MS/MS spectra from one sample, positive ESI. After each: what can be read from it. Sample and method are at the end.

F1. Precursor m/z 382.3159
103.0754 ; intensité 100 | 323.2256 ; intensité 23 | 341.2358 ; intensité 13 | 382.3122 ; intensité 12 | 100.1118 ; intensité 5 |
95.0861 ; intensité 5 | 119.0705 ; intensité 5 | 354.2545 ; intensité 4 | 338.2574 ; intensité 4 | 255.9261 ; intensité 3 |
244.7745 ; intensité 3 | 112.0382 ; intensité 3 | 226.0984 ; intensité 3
Fragments with one fitting formula: 103.0754 C5H11O2+, 100.1118 C6H14N+. RT = 1785 s

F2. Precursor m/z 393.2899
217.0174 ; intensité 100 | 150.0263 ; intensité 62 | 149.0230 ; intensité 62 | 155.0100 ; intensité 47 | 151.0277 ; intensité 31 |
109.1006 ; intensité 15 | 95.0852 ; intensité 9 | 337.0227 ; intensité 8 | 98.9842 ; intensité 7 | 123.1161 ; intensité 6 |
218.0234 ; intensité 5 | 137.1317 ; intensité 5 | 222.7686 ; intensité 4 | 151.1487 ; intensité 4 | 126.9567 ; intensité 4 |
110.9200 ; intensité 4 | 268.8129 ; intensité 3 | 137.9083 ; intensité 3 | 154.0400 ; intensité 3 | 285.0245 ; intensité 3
Fragments with one fitting formula: 123.1161 C9H15+, 109.1006 C8H13+, 95.0852 C7H11+. RT = 1804 s

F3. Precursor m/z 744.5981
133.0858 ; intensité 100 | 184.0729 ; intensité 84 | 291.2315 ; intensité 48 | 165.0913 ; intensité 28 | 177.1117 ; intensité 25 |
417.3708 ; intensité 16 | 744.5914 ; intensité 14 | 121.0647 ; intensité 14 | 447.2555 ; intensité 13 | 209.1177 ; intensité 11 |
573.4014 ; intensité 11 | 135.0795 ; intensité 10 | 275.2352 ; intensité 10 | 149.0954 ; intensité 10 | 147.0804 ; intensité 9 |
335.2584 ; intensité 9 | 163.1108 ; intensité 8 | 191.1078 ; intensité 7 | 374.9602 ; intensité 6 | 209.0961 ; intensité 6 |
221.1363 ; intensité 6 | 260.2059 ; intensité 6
Fragments with one fitting formula: 165.0913 C10H13O2+, 133.0858 C6H13O3+, 121.0647 C8H9O+. Often a marker: 133.0858 (polyethylene glycol unit); isomers are possible. Ranked ion formulas (unconfirmed): C41H83N3O6P+ (89% of fragment height). RT = 1914 s

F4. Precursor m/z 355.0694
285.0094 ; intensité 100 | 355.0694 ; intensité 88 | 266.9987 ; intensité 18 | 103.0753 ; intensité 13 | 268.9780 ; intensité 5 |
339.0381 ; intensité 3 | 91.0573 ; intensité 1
Reads as siloxane background ion. Confidence 0.95. RT = 1730 s

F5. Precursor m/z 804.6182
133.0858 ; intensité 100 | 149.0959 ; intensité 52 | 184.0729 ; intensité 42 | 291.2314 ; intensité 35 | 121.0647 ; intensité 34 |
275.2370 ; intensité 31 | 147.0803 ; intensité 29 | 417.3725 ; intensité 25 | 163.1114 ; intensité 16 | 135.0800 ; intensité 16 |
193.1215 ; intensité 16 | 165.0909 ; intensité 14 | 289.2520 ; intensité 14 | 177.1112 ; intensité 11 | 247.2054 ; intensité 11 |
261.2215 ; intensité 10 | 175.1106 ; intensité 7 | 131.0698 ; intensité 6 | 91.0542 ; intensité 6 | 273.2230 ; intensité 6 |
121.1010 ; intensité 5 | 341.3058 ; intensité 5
Fragments with one fitting formula: 149.0959 C10H13O+, 133.0858 C6H13O3+, 121.1010 C9H13+, 121.0647 C8H9O+, 91.0542 C7H7+. Often a marker: 133.0858 (polyethylene glycol unit); isomers are possible. RT = 1768 s

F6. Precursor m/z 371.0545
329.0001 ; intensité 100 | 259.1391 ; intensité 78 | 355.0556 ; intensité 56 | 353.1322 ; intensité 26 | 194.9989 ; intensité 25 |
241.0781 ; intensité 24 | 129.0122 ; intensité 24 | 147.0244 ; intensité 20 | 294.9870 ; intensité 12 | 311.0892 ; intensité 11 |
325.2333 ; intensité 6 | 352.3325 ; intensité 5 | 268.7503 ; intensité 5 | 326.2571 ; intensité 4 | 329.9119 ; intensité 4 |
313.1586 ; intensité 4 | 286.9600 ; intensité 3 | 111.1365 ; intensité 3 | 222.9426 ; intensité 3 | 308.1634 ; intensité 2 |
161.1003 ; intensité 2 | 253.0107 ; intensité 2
Reads as metal adduct ion. This scan alone may not settle the call. Confidence 0.76. RT = 1931 s

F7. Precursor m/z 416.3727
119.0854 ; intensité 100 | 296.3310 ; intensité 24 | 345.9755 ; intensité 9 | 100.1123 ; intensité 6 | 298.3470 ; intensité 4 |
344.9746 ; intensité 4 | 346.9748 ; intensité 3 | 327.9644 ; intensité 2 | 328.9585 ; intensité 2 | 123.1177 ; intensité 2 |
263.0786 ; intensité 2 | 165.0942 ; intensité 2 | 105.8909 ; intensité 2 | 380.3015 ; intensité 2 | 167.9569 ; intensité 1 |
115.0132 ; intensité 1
Ranked ion formulas (unconfirmed): C24H50NO4+ (51% of fragment height). Under C24H50NO4+: fragment formulas: 296.3310 C20H42N+, 119.0854 C9H11+. RT = 1896 s

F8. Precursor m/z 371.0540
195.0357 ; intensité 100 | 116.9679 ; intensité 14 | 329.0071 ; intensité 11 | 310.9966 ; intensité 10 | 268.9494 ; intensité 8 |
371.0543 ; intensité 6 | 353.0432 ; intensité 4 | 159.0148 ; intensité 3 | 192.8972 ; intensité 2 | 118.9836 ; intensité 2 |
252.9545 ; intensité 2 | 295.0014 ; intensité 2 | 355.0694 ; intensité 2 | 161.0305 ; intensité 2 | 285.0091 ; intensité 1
Reads as metal adduct ion. Confidence 0.78. RT = 1675 s

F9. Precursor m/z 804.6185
133.0857 ; intensité 100 | 184.0732 ; intensité 25 (C9H12O4+•) | 292.2348 ; intensité 24 | 291.2316 ; intensité 20 (C19H31O2+) | 177.1120 ; intensité 19 |
418.3754 ; intensité 18 | 134.0891 ; intensité 17 | 121.0647 ; intensité 14 (C8H9O+) | 165.0905 ; intensité 14 (C10H13O2+) | 149.0958 ; intensité 13 (C10H13O+) |
417.3715 ; intensité 12 (C28H49O2+) | 147.0803 ; intensité 11 (C10H11O+) | 247.2055 ; intensité 8 (C17H27O+) | 131.0704 ; intensité 7 (C6H11O3+) | 90.0633 ; intensité 7 |
135.0804 ; intensité 7 (C9H11O+) | 275.2370 ; intensité 6 (C19H31O+) | 209.1165 ; intensité 6 (C12H17O3+) | 289.2508 ; intensité 5 | 276.2381 ; intensité 5 |
163.1105 ; intensité 5 | 273.2220 ; intensité 5 (C19H29O+)
[M+NH4]+ of C44H82O11; a weak lead is CCCCCCCCCCCCCCCCCCc1ccc(OCCOCCOCCOCCOCCOCCOCCOCCOCCOCCO)cc1 or something close to it. Confidence 0.52. RT = 1834 s.
Structure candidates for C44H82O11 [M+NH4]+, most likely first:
- 29% CCCCCCCCCCCCCCCCCCc1ccc(OCCOCCOCCOCCOCCOCCOCCOCCOCCOCCO)cc1
- 4% CCCCCCCCCOCCOCCOCCOCCOCCOCCOCCOCCOCCOCCOc1ccc(CCCCCCCCC)cc1 (in silico)
- 67% something else

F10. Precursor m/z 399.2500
199.0726 ; intensité 100 (C6H16O5P+) | 111.0439 ; intensité 37 (C6H7O2+) | 143.0101 ; intensité 31 (C2H8O5P+) | 101.0598 ; intensité 27 (C5H9O2+) | 129.0544 ; intensité 23 (C6H9O3+) |
101.0962 ; intensité 21 (C6H13O+) | 98.9842 ; intensité 21 (H4O4P+) | 299.1617 ; intensité 12 (C12H28O6P+) | 124.9993 ; intensité 8 (C2H6O4P+) | 353.3203 ; intensité 7 |
381.3148 ; intensité 6 | 95.0855 ; intensité 6 (C7H11+) | 243.1007 ; intensité 6 | 267.1193 ; intensité 4 | 123.0434 ; intensité 3 |
135.1194 ; intensité 3 | 132.9872 ; intensité 3 | 100.1110 ; intensité 3 | 221.0880 ; intensité 3 | 118.9301 ; intensité 3 |
255.1507 ; intensité 3 | 284.2924 ; intensité 3
Likely Tri(butoxyethyl)phosphate, CCCCOCCOP(=O)(OCCOCCCC)OCCOCCCC or a close isomer (C18H39O7P, [M+H]+). Likely class: Organic phosphoric acids and derivatives. Confidence 0.87. RT = 1685 s.
Structure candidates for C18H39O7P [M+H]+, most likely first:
- 44% Tri(butoxyethyl)phosphate, CCCCOCCOP(=O)(OCCOCCCC)OCCOCCCC
- 56% something else

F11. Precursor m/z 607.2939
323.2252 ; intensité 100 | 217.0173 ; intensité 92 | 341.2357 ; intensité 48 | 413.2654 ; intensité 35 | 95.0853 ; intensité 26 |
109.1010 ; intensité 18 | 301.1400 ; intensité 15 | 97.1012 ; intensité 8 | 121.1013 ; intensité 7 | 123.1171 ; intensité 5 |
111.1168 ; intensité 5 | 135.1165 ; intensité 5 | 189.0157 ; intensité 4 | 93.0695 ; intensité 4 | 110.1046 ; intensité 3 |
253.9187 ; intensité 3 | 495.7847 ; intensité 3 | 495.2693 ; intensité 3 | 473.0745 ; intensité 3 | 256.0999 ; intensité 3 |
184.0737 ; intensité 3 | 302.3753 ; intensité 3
Fragments with one fitting formula: 121.1013 C9H13+, 109.1010 C8H13+, 97.1012 C7H13+, 95.0853 C7H11+. RT = 1811 s

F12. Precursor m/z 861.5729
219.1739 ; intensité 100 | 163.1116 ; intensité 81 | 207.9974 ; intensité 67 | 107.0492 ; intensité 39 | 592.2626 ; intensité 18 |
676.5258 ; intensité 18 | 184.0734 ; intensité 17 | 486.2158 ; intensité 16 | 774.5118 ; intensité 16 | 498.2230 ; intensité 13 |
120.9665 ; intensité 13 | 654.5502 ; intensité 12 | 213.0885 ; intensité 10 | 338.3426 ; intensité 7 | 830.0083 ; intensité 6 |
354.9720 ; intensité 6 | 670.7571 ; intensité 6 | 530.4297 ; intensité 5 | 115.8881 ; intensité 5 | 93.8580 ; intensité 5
Fragments with one fitting formula: 163.1116 C11H15O+, 107.0492 C7H7O+. RT = 1895 s

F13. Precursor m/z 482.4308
381.3835 ; intensité 100 (C24H49N2O+) | 482.4309 ; intensité 78 (C28H56N3O3+ precursor) | 338.3413 ; intensité 39 (C22H44NO+) | 116.0705 ; intensité 17 (C5H10NO2+) | 173.1283 ; intensité 9 (C8H17N2O2+) |
393.3833 ; intensité 7 (C25H49N2O+ (C3H7NO2 lost)) | 450.4059 ; intensité 5 (C27H52N3O2+ (CH4O lost)) | 324.3264 ; intensité 2 | 407.3973 ; intensité 1 | 184.1443 ; intensité 1 |
100.1120 ; intensité 1
Best ion formula, uncertain: C28H56N3O3+. Confidence 0.60. RT = 1743 s

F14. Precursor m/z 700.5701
133.0857 ; intensité 100 | 291.2318 ; intensité 43 (C19H31O2+) | 165.0906 ; intensité 40 (C10H13O2+) | 403.2327 ; intensité 34 (C20H35O8+) | 177.1116 ; intensité 31 |
121.0641 ; intensité 29 (C8H9O+) | 529.3701 ; intensité 25 | 700.5707 ; intensité 19 (C40H78NO8+ precursor) | 209.1170 ; intensité 18 (C12H17O3+) | 417.3711 ; intensité 16 |
149.0964 ; intensité 10 (C10H13O+) | 335.2555 ; intensité 9 | 163.1116 ; intensité 8 (C11H15O+) | 135.0800 ; intensité 7 (C9H11O+) | 289.2523 ; intensité 7 (C20H33O+) |
247.2047 ; intensité 6 (C17H27O+) | 191.9465 ; intensité 6 | 185.0352 ; intensité 6 | 540.1436 ; intensité 5 | 324.2570 ; intensité 5 |
112.9757 ; intensité 5 | 273.2222 ; intensité 5 (C19H29O+)
C40H78NO8+; most likely C40H74O8 as [M+NH4]+. No structure assigned. Confidence 0.73. RT = 1953 s

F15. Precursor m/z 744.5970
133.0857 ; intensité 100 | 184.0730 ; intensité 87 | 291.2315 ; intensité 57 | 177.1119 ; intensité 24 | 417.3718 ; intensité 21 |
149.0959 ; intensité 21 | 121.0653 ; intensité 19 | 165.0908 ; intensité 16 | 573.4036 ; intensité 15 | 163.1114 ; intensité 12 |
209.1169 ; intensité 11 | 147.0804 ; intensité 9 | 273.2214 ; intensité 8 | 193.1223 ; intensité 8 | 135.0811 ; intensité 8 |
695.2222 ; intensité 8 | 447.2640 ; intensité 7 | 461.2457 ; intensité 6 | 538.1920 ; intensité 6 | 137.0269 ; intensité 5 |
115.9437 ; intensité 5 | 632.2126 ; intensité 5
Fragments with one fitting formula: 149.0959 C10H13O+, 135.0811 C9H11O+, 133.0857 C6H13O3+, 121.0653 C8H9O+. Often a marker: 133.0857 (polyethylene glycol unit); isomers are possible. RT = 1856 s

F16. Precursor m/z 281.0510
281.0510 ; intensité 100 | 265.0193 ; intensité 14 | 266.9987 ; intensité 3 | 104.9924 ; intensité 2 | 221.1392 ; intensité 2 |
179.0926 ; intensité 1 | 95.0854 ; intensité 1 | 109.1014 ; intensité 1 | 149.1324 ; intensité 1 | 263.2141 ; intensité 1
Not annotated. RT = 1915 s

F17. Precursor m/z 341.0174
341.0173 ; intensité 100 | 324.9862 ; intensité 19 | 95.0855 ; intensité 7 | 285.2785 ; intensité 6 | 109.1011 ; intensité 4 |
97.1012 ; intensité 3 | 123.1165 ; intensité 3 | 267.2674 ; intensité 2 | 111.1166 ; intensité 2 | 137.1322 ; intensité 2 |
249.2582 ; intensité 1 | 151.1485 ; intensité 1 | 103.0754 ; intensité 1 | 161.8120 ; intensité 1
Fragments with one fitting formula: 137.1322 C10H17+, 123.1165 C9H15+, 111.1166 C8H15+, 109.1011 C8H13+, 97.1012 C7H13+, 95.0855 C7H11+. RT = 1732 s

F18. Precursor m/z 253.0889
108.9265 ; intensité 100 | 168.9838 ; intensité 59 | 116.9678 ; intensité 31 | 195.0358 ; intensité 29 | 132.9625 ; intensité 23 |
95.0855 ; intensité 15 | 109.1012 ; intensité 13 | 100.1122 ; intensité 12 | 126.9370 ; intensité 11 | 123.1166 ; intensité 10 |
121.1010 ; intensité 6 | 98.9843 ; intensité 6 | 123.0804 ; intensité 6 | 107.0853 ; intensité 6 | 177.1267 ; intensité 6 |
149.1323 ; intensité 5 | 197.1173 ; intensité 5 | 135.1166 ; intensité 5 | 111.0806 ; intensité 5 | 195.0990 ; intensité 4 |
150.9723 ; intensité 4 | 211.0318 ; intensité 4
Fragments with one fitting formula: 149.1323 C11H17+, 123.1166 C9H15+, 123.0804 C8H11O+, 121.1010 C9H13+, 109.1012 C8H13+, 107.0853 C8H11+, 95.0855 C7H11+. RT = 1872 s

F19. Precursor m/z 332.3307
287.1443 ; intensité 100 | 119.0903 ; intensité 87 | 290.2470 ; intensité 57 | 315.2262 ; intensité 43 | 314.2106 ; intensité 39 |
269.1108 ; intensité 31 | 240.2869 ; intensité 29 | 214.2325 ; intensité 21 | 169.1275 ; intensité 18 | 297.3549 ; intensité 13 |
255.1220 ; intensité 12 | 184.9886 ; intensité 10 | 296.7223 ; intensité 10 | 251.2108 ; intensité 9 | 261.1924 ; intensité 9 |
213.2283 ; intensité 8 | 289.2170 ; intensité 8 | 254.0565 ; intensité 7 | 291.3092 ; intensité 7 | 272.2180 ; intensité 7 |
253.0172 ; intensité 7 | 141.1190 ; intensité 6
Best ion formula, uncertain: C23H42N+. This scan alone may not settle the call. RT = 1760 s

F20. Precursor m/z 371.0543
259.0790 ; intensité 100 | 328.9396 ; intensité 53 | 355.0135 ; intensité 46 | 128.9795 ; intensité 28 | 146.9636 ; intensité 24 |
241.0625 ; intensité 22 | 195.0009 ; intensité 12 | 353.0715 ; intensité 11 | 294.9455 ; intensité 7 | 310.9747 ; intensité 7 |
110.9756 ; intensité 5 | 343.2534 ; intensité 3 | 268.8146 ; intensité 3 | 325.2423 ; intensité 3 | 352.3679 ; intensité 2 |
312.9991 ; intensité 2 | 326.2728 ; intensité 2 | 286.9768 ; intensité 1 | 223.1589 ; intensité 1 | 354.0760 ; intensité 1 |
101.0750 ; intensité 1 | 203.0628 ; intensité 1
Reads as metal adduct ion. This scan alone may not settle the call. Confidence 0.70. RT = 1870 s

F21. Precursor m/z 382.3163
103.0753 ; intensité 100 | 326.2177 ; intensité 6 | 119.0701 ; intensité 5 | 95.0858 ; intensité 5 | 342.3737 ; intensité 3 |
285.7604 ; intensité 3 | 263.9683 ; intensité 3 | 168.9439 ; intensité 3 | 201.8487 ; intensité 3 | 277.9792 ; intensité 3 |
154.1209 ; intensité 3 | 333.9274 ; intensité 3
Fragments with one fitting formula: 119.0701 C5H11O3+, 103.0753 C5H11O2+. RT = 1719 s

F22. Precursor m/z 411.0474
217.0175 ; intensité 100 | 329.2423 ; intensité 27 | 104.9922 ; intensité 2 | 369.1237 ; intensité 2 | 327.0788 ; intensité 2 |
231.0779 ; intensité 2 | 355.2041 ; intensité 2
Reads as inorganic or metal-containing ion. This scan alone may not settle the call. Confidence 0.78. RT = 1822 s

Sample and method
Sample origin: Mus musculus
MS platform: LTQ Orbitrap Velos Pro
Sample metadata: time: 1 days; material: lung; method: lipidomics LC-MS/MS positive mode, LTQ Orbitrap Velos Pro
Dataset: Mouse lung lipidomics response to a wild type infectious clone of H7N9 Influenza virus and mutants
Keywords: omics, lipidomics, H7N9
